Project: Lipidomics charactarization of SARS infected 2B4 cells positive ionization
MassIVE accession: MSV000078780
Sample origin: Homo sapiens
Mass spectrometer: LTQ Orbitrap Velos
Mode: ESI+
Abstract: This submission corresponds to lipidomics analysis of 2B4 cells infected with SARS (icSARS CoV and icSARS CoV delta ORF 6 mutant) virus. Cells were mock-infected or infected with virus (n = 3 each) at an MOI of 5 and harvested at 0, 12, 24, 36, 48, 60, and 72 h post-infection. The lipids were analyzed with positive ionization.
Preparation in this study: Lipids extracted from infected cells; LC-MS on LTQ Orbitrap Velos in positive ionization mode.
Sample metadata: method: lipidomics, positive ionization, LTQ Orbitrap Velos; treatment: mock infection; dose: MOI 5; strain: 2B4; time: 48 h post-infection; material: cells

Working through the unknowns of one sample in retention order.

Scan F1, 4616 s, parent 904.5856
strong (>30%): 603.5310 [C39H71O4+] 605.5850 [C40H77O3+] 887.7790
medium (5-30%): 577.4264 [C31H61O9+] 604.8209 607.4216 631.5181 [C40H72O3P+] 640.6683 768.5405 782.6391 819.5886 886.9031
weak (<5%): 287.0584 613.1526 633.6185 845.8138
-> Tentatively the lipid PI 38:4 (C47H83O13P, [M+NH4]+). A better scan would help confirm this. Estimated probability 0.53.

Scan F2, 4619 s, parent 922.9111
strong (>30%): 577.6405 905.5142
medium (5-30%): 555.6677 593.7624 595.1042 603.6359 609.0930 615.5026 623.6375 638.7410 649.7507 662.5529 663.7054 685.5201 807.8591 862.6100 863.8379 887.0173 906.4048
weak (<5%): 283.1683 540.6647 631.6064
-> Tentative composition C59H120NO5+. A better scan would help confirm this.

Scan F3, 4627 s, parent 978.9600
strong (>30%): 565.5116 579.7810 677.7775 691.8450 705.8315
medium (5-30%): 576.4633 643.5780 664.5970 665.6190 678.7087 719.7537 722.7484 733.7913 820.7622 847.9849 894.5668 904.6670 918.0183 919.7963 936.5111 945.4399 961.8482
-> Tentative composition C63H126NO5+. The selected precursor is its M+2 isotope peak.

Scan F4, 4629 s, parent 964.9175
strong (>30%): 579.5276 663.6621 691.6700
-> Tentative composition C61H122NO6+. A better scan would help confirm this.

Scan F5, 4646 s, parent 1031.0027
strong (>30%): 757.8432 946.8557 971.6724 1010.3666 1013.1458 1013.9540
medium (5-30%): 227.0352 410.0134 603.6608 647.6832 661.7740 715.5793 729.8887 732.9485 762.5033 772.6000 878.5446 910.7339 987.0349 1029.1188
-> Tentative composition C67H132NO5+. A better scan would help confirm this. Some main peaks are unassigned, so the spectrum may be mixed.

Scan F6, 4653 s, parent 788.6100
strong (>30%): 184.0127
medium (5-30%): 184.9828 [C3H6O7P+] 603.5635 647.6795
weak (<5%): 729.4528 770.9571
-> Tentative composition C44H87NO8P+. Class: Glycerophospholipids. Estimated probability 0.76.

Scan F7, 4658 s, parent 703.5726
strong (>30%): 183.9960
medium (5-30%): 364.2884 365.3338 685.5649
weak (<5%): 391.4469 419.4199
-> Tentative composition C39H80N2O6P+. A better scan would help confirm this.

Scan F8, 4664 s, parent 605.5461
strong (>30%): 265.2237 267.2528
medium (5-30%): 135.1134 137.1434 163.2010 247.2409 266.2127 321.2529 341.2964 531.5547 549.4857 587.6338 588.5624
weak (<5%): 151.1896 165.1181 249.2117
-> Tentative composition C39H73O4+.

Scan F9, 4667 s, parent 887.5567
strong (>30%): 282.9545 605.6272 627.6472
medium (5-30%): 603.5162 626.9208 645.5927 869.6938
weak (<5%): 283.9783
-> Ion formula C45H85NaO13P+; adduct and structure open. A better scan would help confirm this.

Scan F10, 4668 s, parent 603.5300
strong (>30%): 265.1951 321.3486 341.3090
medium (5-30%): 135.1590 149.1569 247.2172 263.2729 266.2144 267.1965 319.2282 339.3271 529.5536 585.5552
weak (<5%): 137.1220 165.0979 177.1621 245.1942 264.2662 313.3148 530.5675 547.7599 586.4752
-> Tentative composition C39H71O4+.

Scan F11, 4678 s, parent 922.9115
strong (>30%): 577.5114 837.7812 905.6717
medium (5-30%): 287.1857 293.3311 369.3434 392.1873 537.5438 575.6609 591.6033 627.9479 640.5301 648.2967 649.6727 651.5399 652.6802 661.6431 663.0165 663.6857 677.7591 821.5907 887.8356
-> Tentative composition C59H120NO5+. A better scan would help confirm this. Some main peaks are unassigned, so the spectrum may be mixed.

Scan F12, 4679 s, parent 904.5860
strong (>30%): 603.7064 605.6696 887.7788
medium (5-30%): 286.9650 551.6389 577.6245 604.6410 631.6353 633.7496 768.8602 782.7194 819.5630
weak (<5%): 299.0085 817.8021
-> Tentative composition C47H87NO13P+. Some main peaks are unassigned, so the spectrum may be mixed.

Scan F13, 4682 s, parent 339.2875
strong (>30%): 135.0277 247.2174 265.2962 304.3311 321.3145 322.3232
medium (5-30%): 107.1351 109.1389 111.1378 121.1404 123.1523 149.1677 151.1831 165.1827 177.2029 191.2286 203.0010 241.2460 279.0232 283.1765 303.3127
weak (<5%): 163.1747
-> Ion formula C21H39O3+; adduct and structure open. A better scan would help confirm this. Some main peaks are unassigned, so the spectrum may be mixed.

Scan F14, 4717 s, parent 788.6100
strong (>30%): 184.0141 [C7H7NO3P+]
medium (5-30%): 603.6327 729.4005
weak (<5%): 745.4936
-> Tentatively the lipid PC 36:1 (C44H86NO8P, [M+H]+). A better scan would help confirm this. Estimated probability 0.65.

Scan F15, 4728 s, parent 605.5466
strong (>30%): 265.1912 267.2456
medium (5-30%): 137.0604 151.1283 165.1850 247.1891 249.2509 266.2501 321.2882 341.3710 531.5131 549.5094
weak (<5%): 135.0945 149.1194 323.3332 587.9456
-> Tentative composition C39H73O4+. A better scan would help confirm this.
